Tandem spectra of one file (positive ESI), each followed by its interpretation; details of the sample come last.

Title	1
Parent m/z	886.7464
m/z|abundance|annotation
221.2066|30|
259.2095|18|
279.2219|19|
573.4866|24|C37H65O4+
575.5087|100|
576.5069|51|
589.4872|51|
590.4924|28|C37H66O5+•
591.5067|20|
595.4786|19|C35H65NO6+•
599.4988|30|
613.4644|27|
613.4858|84|C39H65O5+
613.5140|24|
614.4714|34|
614.4992|22|C35H68NO7+
851.7169|18|C55H95O6+ (loss of H2O + NH3)
886.7469|48|C55H100NO7+ precursor
END
Best ion formula, uncertain: C55H100NO7+. A better scan would help confirm this. Confidence 0.83. Elutes at 7.2 min. Energy setting: 20.

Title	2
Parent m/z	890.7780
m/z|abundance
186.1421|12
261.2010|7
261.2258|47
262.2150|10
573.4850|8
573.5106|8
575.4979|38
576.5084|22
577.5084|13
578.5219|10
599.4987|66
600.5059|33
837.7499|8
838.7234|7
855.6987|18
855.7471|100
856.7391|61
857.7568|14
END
Composition C55H104NO7+; not identified further. Elutes at 7.1 min. Energy setting: 20.

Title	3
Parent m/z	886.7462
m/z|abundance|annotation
109.1024|13|
123.1177|24|C9H15+
181.1276|17|
573.4714|33|C33H65O7+
573.5104|29|C34H69O6+
575.4695|35|C36H63O5+
575.5014|100|C37H67O4+
576.5081|29|C37H68O4+•
589.4890|53|
591.4879|22|C36H65NO5+•
592.5019|14|
599.5071|72|C39H67O4+
600.5034|20|
613.4954|64|
614.4713|58|
615.4850|17|C38H65NO5+•
869.7024|14|
886.7333|15|
END
Composition C55H100NO7+; not identified further. Likely class: Glycerolipids. A better scan would help confirm this. Confidence 0.95. Elutes at 7.2 min. Energy setting: 20.

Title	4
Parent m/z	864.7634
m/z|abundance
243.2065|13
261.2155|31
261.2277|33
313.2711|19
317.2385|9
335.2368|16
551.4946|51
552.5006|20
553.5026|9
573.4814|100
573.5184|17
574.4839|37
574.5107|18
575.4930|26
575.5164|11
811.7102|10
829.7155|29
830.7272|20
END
Best ion formula, uncertain: C53H102NO7+. A better scan would help confirm this. Elutes at 7.1 min. Energy setting: 20.

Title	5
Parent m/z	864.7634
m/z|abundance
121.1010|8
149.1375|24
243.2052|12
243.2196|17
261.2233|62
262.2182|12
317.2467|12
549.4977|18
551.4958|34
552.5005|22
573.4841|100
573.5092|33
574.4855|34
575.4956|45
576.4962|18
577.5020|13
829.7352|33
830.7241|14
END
Best ion formula, uncertain: C53H102NO7+. A better scan would help confirm this. Elutes at 7.1 min. Energy setting: 20.

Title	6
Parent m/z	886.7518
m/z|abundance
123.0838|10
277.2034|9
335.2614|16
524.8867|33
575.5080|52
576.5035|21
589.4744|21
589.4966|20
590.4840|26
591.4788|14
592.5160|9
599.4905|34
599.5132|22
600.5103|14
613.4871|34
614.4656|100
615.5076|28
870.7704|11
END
Composition C55H100NO7+; not identified further. A better scan would help confirm this. Elutes at 7.2 min. Energy setting: 20.

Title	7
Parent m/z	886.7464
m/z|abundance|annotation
109.1048|7|
259.2141|9|
261.2084|26|C17H27NO+•
261.2272|8|
277.2079|12|
467.3731|13|C28H51O5+
572.3992|10|
573.4840|23|
575.4996|100|
576.5240|11|C41H68O+•
589.4814|25|C37H65O5+
590.4801|12|C36H64NO5+
592.4647|7|
592.5195|8|
613.4882|81|
614.4864|42|
615.5359|8|C40H71O4+
851.7177|11|C55H95O6+ (loss of H2O + NH3)
END
Best ion formula, uncertain: C55H100NO7+. Likely class: Glycerolipids. Confidence 0.80. Elutes at 7.2 min. Energy setting: 20.

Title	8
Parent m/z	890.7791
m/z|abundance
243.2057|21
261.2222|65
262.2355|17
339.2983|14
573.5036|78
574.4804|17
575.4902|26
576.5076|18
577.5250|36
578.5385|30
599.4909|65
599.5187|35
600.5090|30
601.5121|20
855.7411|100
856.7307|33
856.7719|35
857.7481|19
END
Best ion formula, uncertain: C55H104NO7+. Elutes at 7.2 min. Energy setting: 20.

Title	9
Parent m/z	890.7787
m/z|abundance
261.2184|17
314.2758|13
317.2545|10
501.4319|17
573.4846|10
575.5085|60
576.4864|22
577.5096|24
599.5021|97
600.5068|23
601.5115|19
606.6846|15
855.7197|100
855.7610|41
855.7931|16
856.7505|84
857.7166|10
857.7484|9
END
Best ion formula, uncertain: C55H104NO7+. Elutes at 7.1 min. Energy setting: 20.

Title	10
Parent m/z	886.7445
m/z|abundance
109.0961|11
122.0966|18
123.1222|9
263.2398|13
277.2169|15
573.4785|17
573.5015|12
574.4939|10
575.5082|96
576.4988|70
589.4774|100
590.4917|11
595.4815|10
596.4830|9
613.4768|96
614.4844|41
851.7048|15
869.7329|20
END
Best ion formula, uncertain: C55H100NO7+. A better scan would help confirm this. Elutes at 7.1 min. Energy setting: 20.

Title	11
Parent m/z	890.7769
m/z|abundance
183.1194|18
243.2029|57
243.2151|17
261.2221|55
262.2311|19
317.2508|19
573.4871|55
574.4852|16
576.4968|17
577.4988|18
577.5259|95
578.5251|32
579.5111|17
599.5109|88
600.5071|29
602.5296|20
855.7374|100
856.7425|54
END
Composition C55H104NO7+; not identified further. A better scan would help confirm this. Elutes at 7.2 min. Energy setting: 20.

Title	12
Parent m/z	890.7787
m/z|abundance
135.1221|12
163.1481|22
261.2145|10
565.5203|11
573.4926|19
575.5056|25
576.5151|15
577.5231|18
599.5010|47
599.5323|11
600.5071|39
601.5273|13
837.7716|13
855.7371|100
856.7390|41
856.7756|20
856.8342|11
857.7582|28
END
Best ion formula, uncertain: C55H104NO7+. A better scan would help confirm this. Elutes at 7.1 min. Energy setting: 20.

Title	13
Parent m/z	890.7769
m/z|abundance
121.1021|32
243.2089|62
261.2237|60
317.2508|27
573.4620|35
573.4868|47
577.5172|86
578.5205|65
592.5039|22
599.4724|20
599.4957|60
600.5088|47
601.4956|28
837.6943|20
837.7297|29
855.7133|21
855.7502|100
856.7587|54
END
Composition C55H104NO7+; not identified further. A better scan would help confirm this. Elutes at 7.2 min. Energy setting: 20.

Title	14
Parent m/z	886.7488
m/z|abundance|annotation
175.1447|23|
277.2111|16|
574.5130|15|
575.4960|56|
575.5226|43|C34H71O6+
576.5131|22|C37H68O4+•
576.5374|15|C37H70NO3+
577.5148|18|
589.4525|21|
589.4897|36|
590.4974|29|C33H68NO7+
591.4946|54|
599.5106|37|
613.4854|100|C39H65O5+
615.4892|18|
851.6978|42|
869.7197|37|C55H97O7+ (loss of NH3)
870.7618|26|
END
Best ion formula, uncertain: C55H100NO7+. Likely class: Glycerolipids. Confidence 0.85. Elutes at 7.2 min. Energy setting: 20.

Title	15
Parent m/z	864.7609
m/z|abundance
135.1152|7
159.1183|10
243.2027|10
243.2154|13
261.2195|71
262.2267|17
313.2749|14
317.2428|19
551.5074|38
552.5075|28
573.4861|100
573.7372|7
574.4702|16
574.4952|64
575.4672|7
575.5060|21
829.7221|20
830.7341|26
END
Best ion formula, uncertain: C53H102NO7+. A better scan would help confirm this. Elutes at 7.1 min. Energy setting: 20.

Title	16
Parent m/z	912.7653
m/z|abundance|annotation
259.2106|10|
261.2196|14|C16H30NaO+
265.2474|7|
599.5079|77|
600.4775|13|C32H67NNaO7+
600.4998|23|
601.4980|11|
601.5222|19|C39H69O4+
602.5269|10|
613.4862|16|
614.4959|11|
615.5012|100|C39H67O5+
616.5013|39|
617.5213|14|
877.7366|11|
895.7652|16|C55H102NNaO6+•
896.7389|9|
912.7714|8|C55H103NNaO7+ precursor
END
Best ion formula, uncertain: C55H103NNaO7+. Another ion of the same compound would help confirm this. Confidence 0.87. Elutes at 7.2 min. Energy setting: 20.

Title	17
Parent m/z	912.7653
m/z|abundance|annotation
261.2166|8|
279.2285|9|
337.2665|12|
597.4888|9|C39H65O4+
599.5024|53|C39H67O4+
600.5001|24|C38H66NO4+
601.5021|10|
601.5305|9|
602.5131|8|C38H68NO4+
602.5456|8|
613.4844|20|C39H65O5+
615.4973|100|C39H67O5+
616.4971|40|C38H66NO5+
617.5037|18|
878.7440|8|
895.7386|13|C57H99O7+ (loss of NH3)
896.7121|12|
896.7505|7|
END
Composition C57H102NO7+; not identified further. A better scan would help confirm this. Confidence 0.95. Elutes at 7.2 min. Energy setting: 20.

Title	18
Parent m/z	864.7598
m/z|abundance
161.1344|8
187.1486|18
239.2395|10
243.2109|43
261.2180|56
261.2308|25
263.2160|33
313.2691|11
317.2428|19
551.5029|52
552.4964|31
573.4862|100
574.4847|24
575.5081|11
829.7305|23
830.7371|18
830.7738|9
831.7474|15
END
Best ion formula, uncertain: C53H102NO7+. A better scan would help confirm this. Elutes at 7.2 min. Energy setting: 20.

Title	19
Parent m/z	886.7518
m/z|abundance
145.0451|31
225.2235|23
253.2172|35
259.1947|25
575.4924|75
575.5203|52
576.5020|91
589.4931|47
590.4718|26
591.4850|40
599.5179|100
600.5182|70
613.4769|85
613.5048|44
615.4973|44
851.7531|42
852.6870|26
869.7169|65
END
Composition C55H100NO7+; not identified further. A better scan would help confirm this. Elutes at 7.2 min. Energy setting: 20.

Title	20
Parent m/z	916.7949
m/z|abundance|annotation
261.2213|23|C18H29O+
265.2500|11|
339.2930|16|C24H37N+•
599.4806|49|
599.5112|54|
600.4835|17|
600.5104|53|C39H68O4+•
601.4953|15|
601.5176|45|C39H69O4+
602.5223|19|
603.5417|19|
616.5932|18|
637.4770|11|
864.7504|21|
881.7396|100|
881.7786|95|C57H103NO5+•
882.7678|77|C57H102O6+•
883.7744|16|
END
Best ion formula, uncertain: C57H106NO7+. Likely class: Glycerolipids. Confidence 0.85. Elutes at 7.2 min. Energy setting: 20.

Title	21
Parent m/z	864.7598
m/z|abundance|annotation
113.0969|10|C7H13O+
173.1324|17|C13H17+
173.1424|15|
175.1573|12|
243.2024|14|
243.2172|14|
261.2199|83|C18H29O+
313.2716|11|
317.2409|11|
551.4918|36|
551.5154|11|
552.4971|9|
573.4942|100|
574.4890|68|
575.5215|11|C34H71O6+
811.7121|7|
829.7358|28|
830.7384|32|C53H98O6+•
END
Best ion formula, uncertain: C53H102NO7+. Confidence 0.61. Elutes at 7.2 min. Energy setting: 20.

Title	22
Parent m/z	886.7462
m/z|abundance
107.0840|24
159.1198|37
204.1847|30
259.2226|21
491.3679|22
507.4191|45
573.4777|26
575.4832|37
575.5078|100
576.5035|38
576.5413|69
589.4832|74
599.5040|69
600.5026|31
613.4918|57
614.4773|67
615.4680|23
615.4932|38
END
Best ion formula, uncertain: C55H100NO7+. A better scan would help confirm this. Elutes at 7.2 min. Energy setting: 20.

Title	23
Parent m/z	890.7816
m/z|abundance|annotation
149.1325|17|C11H17+
261.2191|42|
261.2312|23|
262.2264|15|
317.2523|19|
418.3690|20|C27H48NO2+
573.4785|33|C36H63NO4+•
573.5004|30|
575.5027|17|C37H67O4+
577.5169|90|C37H69O4+
578.5293|26|
599.4872|21|C35H67O7+
599.5100|62|
600.5016|33|
837.7525|19|C52H101O7+ (loss of C3H3N)
855.7449|100|C55H99O6+ (loss of H2O + NH3)
856.7507|52|C55H100O6+•
857.7292|17|
END
Composition C55H104NO7+; not identified further. A better scan would help confirm this. Confidence 0.96. Elutes at 7.2 min. Energy setting: 20.

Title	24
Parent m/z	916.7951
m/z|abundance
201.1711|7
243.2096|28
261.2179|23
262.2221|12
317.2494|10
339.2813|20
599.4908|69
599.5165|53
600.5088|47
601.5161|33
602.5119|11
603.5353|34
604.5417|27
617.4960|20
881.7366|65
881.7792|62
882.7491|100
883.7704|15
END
Composition C57H106NO7+; not identified further. Elutes at 7.2 min. Energy setting: 20.

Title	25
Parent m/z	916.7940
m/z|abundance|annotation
261.2173|7|
339.2972|12|
543.4649|8|
545.4899|8|C36H65O3+
599.4137|10|
599.5001|46|C39H67O4+
600.4933|8|
600.5161|16|C35H70NO6+
601.5129|41|
602.5188|11|
615.4842|6|
618.5037|9|
619.5272|8|C39H71O5+
863.7423|7|
864.7462|6|C56H98NO5+ (loss of CH8O2)
881.7549|100|C57H101O6+ (loss of H2O + NH3)
882.7734|45|
883.7617|16|
END
Best ion formula, uncertain: C57H106NO7+. Elutes at 7.2 min. Energy setting: 20.

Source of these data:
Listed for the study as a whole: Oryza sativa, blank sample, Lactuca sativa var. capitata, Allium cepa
Mass spectrometer: Waters Xevo G2 Q-Tof
Run details: tissue: caryopsis; organism: Oryza sativa; cultivar: Tachisuzuka
Project: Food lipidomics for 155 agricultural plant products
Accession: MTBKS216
